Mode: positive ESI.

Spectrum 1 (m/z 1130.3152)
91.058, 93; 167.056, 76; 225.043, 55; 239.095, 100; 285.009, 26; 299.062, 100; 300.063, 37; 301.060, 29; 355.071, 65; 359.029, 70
Likely siloxane background ion. Confidence 0.95. Retention 13.0 min.

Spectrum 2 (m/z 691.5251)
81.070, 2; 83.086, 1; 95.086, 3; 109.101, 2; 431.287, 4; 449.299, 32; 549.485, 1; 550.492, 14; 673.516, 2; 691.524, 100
Ion C38H72N2NaO7+, likely [M+Na]+ of C38H72N2O7; structure open. Class: Carboxylic acids and derivatives. Another ion of the same compound would help confirm this. Confidence 0.82. Retention 11.0 min.
Peak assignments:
- m/z 691.524 precursor
- m/z 449.299 C23H42N2NaO5+
- m/z 431.287 C23H40N2NaO4+
- m/z 109.101 C8H13+
- m/z 95.086 C7H11+
- m/z 83.086 C6H11+
- m/z 81.070 C6H9+

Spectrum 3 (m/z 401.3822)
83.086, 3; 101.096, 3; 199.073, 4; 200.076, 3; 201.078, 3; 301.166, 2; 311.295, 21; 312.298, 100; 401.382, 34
Composition C24H50NO3+; not identified further. What was isolated is the M+1 isotope of that ion. Retention 10.4 min.

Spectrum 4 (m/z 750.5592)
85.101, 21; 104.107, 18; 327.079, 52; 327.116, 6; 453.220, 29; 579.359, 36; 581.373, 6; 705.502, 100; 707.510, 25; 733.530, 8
Ranked ion formulas (unconfirmed): C47H77NO4P+, score 0.19. Precursor loses C2H7N to 705.502. Small ions: 104.107 C5H14NO+, 85.101 C6H13+. Possible markers: 104.107 (choline). Retention 12.1 min.

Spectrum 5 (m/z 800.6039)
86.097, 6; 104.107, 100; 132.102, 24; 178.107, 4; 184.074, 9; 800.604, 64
Best ion formula, uncertain: C48H82NO8+. Retention 10.2 min.
Peak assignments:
- m/z 800.604 precursor
- m/z 132.102 C6H14NO2+
- m/z 104.107 C5H14NO+
- m/z 86.097 C5H12N+

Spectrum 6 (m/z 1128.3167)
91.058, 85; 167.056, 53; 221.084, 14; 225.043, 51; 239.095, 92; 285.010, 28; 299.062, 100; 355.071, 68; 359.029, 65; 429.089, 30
Likely siloxane background ion. Confidence 0.95. Retention 12.9 min.

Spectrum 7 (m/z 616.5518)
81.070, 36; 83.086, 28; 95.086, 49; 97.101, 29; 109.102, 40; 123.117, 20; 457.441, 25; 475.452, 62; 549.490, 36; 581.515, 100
Ranked ion formulas (unconfirmed): C36H74NO6+, score 0.71. The first would be C36H70O6 as [M+NH4]+. Assuming C36H74NO6+: fragment formulas: 581.515 C36H69O5+, 549.490 C35H65O4+, 123.117 C9H15+, 109.102 C8H13+, 97.101 C7H13+, 95.086 C7H11+, 83.086 C6H11+, 81.070 C6H9+. Precursor loses H2O + NH3 to 581.515. Retention 13.0 min.

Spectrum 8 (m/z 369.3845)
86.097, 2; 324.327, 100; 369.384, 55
Likely Stearamidopropyl dimethylamine, CCCCCCCCCCCCCCCCCC(=O)NCCCN(C)C or a close isomer (C23H48N2O, [M+H]+). Confidence 0.81. Retention 10.5 min.
Peak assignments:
- m/z 369.384 precursor
- m/z 324.327 C21H42NO+ (C2H7N lost)
Candidates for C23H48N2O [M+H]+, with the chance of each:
- Stearamidopropyl dimethylamine, CCCCCCCCCCCCCCCCCC(=O)NCCCN(C)C: 81%
- not listed: 19%

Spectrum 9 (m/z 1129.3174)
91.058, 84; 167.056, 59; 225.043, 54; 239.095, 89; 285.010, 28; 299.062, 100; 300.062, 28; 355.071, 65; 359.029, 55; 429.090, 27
Likely siloxane background ion. Confidence 0.95. Retention 12.5 min.

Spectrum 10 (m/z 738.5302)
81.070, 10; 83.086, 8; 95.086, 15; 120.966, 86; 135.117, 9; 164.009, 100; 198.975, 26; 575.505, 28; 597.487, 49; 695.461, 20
Composition C38H77NO10P+; not identified further. A better scan would help confirm this. Retention 13.1 min.

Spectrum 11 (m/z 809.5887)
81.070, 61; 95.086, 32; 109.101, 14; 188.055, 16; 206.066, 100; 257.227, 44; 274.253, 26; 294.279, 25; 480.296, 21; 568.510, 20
Small ions: 109.101 C8H13+, 95.086 C7H11+, 81.070 C6H9+. Retention 10.4 min.

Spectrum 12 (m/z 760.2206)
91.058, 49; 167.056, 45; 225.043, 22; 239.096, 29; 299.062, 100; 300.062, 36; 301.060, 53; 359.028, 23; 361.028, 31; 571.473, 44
Likely siloxane background ion. Confidence 0.95. Retention 11.3 min.

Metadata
MS platform: Q Exactive
Run type: pooled QC
Title: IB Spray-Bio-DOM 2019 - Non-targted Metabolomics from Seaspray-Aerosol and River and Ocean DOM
